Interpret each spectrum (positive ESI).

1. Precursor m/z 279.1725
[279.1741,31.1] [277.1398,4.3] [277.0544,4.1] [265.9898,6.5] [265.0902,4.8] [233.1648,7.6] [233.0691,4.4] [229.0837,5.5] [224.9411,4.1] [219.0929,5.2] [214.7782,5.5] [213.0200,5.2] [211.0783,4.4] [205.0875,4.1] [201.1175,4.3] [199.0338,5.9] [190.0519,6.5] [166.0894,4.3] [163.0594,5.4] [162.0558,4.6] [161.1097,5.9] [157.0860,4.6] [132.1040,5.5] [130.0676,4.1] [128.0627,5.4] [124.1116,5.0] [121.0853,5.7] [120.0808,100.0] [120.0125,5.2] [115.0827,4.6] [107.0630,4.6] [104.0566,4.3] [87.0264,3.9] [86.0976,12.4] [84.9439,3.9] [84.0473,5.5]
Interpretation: Ion C15H23N2O3+, likely [M+H]+ of C15H22N2O3; structure open. Likely class: Carboxylic acids and derivatives. Eluted at 151 s.
Assigned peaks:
- 86.0976 C5H12N+
- 120.0808 C8H10N+
- 124.1116 C8H14N+
- 157.0860 C8H13O3+
- 162.0558 C9H8NO2+
- 205.0875 C12H13O3+
- 233.1648 C14H21N2O+
- 279.1741 C15H23N2O3+ precursor

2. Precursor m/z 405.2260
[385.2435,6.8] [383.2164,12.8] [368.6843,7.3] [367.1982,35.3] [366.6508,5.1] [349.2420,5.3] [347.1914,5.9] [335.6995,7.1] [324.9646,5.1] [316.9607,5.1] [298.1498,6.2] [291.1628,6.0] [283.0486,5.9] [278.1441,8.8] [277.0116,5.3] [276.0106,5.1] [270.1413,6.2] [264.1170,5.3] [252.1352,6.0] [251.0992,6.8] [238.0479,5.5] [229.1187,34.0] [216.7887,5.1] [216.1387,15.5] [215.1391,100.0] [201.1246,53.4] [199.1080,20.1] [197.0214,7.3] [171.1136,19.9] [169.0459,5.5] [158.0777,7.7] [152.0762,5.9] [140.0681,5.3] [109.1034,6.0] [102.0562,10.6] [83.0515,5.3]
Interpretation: [M+H]+ of C19H28N6O4; best candidate, uncertain: Tegtociclib, COCc1cc(C(=O)Nc2cc(C3CCC(OC(=O)NC(C)C)C3)[nH]n2)n(C)n1. Eluted at 151 s.
Assigned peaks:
- 102.0562 C4H8NO2+
- 171.1136 C8H15N2O2+
- 199.1080 C9H15N2O3+
- 201.1246 C9H17N2O3+
- 215.1391 C10H19N2O3+
- 216.1387 C14H18NO+
- 229.1187 C10H17N2O4+
- 252.1352 C12H18N3O3+
- 291.1628 C18H19N4+

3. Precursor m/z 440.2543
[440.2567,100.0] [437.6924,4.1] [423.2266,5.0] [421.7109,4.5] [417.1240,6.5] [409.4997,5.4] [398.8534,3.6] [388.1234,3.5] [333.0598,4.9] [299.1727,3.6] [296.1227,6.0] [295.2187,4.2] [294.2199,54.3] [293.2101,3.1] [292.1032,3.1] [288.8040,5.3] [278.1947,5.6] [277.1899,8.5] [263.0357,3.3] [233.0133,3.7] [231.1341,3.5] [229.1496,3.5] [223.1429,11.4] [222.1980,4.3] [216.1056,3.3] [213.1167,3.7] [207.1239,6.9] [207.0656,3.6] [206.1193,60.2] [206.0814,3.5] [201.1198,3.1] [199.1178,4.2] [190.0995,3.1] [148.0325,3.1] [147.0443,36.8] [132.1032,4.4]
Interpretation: Ion C25H34N3O4+, likely [M+H]+ of C25H33N3O4; structure open. This scan alone may not settle the call. Eluted at 151 s.
Chance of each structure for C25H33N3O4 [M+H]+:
- 18% O=C(C=Cc1ccc(O)cc1)NCCCCNCCCNC(=O)CCc1ccc(O)cc1 (in silico)
- 82% not listed
Assigned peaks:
- 132.1032 C6H14NO2+
- 147.0443 C9H7O2+
- 206.0814 C11H12NO3+
- 206.1193 C12H16NO2+
- 207.0656 C11H11O4+
- 222.1980 C13H24N3+
- 231.1341 C10H19N2O4+
- 295.2187 C20H27N2+
- 440.2567 C25H34N3O4+ precursor

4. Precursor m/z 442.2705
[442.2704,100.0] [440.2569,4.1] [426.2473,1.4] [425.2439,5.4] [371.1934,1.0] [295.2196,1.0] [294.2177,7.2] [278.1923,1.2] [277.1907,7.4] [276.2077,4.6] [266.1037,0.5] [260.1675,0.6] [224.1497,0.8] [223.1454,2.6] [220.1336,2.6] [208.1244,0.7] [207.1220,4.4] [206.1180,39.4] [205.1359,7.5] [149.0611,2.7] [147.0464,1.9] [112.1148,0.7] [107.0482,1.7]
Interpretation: Ion C25H36N3O4+, likely [M+H]+ of C25H35N3O4; structure open. Likely class: Phenols. Eluted at 154 s.
Chance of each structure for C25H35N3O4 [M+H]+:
- 11% NCCCCN(CCCNC(=O)CCc1ccc(O)cc1)C(=O)CCc1ccc(O)cc1 (in silico)
- 5% O=C(CCc1ccc(O)cc1)NCCCCNCCCNC(=O)CCc1ccc(O)cc1 (in silico)
- 84% not listed
Assigned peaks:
- 149.0611 C9H9O2+
- 206.1180 C12H16NO2+
- 220.1336 C13H18NO2+
- 223.1454 C12H19N2O2+
- 276.2077 C16H26N3O+
- 277.1907 C16H25N2O2+
- 294.2177 C16H28N3O2+
- 425.2439 C25H33N2O4+
- 442.2704 C25H36N3O4+ precursor

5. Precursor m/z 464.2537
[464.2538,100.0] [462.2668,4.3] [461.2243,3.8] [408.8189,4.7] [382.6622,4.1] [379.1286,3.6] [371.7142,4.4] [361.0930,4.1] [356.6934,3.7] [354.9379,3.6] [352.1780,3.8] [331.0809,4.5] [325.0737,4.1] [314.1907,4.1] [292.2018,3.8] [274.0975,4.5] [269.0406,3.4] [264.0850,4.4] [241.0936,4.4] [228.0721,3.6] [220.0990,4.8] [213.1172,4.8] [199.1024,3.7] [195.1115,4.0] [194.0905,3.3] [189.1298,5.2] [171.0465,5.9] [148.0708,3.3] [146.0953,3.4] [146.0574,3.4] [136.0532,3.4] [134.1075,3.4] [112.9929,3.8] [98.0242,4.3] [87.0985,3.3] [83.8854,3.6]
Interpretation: The ion is C25H35N3NaO4+. This ion alone may not settle the call. Eluted at 156 s.

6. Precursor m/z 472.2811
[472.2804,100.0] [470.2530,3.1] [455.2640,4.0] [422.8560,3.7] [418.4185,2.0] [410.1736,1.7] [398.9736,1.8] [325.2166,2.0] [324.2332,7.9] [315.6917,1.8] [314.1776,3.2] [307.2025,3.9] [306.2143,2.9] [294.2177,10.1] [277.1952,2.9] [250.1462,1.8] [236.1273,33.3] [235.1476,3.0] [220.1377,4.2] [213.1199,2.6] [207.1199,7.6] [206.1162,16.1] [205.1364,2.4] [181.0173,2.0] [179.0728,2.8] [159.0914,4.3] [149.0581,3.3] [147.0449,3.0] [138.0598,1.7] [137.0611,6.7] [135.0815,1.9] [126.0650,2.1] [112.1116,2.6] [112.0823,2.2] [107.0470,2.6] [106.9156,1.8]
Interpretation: The ion is C26H38N3O5+. This scan alone may not settle the call. Eluted at 158 s.

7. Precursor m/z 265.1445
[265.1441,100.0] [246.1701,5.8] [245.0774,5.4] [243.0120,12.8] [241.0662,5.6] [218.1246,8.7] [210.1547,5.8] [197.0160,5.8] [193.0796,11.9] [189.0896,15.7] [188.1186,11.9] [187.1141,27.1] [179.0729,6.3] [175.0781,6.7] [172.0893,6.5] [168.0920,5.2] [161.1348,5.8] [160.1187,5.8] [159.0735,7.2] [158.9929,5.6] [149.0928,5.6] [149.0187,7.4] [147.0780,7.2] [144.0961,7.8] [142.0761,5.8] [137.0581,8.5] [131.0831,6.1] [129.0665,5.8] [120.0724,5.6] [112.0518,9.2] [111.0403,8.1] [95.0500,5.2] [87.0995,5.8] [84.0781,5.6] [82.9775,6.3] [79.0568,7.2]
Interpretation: Best ion formula, uncertain: C15H21O4+. Eluted at 161 s.

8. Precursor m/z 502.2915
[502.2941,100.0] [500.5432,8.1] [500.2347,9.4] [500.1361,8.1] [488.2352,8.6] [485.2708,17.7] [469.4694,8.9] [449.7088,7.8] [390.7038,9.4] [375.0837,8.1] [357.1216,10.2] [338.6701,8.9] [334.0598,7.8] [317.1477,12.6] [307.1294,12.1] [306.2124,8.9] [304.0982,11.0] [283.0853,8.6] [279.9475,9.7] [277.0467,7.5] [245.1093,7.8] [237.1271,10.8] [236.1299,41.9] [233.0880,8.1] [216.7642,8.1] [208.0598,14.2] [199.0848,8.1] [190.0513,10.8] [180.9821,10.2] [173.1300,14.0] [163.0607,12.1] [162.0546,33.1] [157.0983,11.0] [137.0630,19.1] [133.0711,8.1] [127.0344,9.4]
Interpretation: Best ion formula, uncertain: C27H40N3O6+. This scan alone may not settle the call. Eluted at 163 s.

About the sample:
Source: Homo sapiens
MS platform: impact
Run details: time: day 2; extract: ethanol-water (9:1); method: C18 reverse phase, ESI positive, Maxis Impact HD; material: feces; clinical group: healthy
Study: Malawi Legume Study
Repository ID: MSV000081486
